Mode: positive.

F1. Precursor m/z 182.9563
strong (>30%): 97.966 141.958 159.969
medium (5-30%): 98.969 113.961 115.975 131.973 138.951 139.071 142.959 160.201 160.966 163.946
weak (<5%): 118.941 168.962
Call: Reads as inorganic or metal-containing ion. Elutes at 61 s.

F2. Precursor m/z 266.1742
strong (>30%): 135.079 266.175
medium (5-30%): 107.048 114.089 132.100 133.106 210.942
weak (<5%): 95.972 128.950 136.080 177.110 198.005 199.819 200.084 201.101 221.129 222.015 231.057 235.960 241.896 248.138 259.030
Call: Tentative composition C15H24NO3+. A better scan would help confirm this. Elutes at 121 s.

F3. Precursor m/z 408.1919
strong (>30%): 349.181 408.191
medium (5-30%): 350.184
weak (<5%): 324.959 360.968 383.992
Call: Candidate ion formulas, none certain: C23H26N3O4+ (score 0.12, explains 66%). Elutes at 152 s.

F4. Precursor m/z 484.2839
strong (>30%): 89.058 133.083
medium (5-30%): 113.059 [C6H9O2+] 124.082 146.097 [C10H12N+] 152.061 [C12H8+•] 163.024 [C5H7O6+] 166.090 168.107 177.113 [C8H17O4+] 183.144 188.101 192.884 195.043 199.114 200.129 [C10H18NO3+] 221.141 [C13H19NO2+•] 224.138 [C11H18N3O2+] 232.125 [C18H16+•] 241.844 243.122 [C12H19O5+] 249.039 [C12H9O6+] 255.764 288.126 323.171 [C14H27O8+] 347.166 [C11H27N2O10+] 429.823 482.246
Call: [M+H]+ of C20H41N3O10; best candidate, uncertain: [N-]=[N+]=NCCOCCOCCOCCOCCOCCOCCOCCOCCOCCO. A better scan would help confirm this. Elutes at 226 s.
Possible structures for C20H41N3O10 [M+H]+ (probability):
[N-]=[N+]=NCCOCCOCCOCCOCCOCCOCCOCCOCCOCCO: 0.59
not listed: 0.41

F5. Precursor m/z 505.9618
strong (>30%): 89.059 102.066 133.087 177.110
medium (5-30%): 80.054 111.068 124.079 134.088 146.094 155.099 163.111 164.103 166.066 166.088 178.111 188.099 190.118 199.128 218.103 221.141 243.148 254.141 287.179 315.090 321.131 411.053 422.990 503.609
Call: Fragments with one fitting formula: 133.087 C6H13O3+, 102.066 C3H8N3O+, 89.059 C4H9O2+. Elutes at 228 s.

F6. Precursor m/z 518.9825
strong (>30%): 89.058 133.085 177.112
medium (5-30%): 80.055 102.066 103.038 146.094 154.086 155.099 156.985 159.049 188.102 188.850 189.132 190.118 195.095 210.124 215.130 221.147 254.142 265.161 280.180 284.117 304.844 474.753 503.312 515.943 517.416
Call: Fragments with one fitting formula: 154.086 C8H12NO2+. Elutes at 230 s.

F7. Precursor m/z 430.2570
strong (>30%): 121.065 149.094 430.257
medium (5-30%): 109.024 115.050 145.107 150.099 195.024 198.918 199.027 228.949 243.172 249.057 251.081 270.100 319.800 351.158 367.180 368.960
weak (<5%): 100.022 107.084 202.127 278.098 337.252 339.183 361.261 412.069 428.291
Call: The ion is C25H36NO5+. A better scan would help confirm this. Elutes at 252 s.

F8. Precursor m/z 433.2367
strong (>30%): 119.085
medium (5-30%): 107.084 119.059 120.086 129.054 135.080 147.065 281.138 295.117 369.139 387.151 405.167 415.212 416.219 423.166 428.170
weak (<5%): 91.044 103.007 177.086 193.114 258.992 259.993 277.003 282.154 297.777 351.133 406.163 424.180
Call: Candidate ion formulas, none certain: C28H33O4+ (score 0.13, explains 33%). Fragments with one fitting formula: 119.085 C9H11+. Elutes at 312 s.

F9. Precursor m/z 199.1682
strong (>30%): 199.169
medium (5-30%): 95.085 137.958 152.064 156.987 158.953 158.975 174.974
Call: Tentative composition C12H23O2+. A better scan would help confirm this. Elutes at 334 s.

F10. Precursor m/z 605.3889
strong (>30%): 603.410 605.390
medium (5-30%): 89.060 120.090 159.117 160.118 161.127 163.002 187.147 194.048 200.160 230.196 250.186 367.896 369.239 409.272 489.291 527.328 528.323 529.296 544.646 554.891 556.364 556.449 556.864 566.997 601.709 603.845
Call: Tentative composition C29H58NaO11+. This ion alone may not settle the call. Some main peaks are unassigned, so the spectrum may be mixed. Elutes at 355 s.

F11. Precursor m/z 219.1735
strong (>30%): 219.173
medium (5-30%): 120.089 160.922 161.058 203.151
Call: Tentative composition C15H23O+. A better scan would help confirm this. Elutes at 366 s.

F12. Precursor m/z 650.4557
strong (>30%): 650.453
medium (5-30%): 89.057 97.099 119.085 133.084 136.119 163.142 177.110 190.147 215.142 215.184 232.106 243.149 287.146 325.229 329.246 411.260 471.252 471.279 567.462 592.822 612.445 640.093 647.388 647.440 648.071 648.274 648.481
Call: Tentative composition C32H66NaO11+. What was isolated is the M+1 isotope of that ion. Elutes at 392 s.

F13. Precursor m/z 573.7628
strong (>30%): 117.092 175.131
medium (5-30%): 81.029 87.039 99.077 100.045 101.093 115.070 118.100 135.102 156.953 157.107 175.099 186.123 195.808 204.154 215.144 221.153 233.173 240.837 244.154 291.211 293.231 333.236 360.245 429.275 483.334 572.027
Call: Fragments with one fitting formula: 135.102 C6H15O3+, 117.092 C6H13O2+. Elutes at 537 s.

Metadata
Source: Homo sapiens
Instrument: maXis
Study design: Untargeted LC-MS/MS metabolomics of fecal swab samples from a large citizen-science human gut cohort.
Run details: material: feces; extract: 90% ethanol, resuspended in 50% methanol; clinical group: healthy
Project: AmericanGut3K dataset
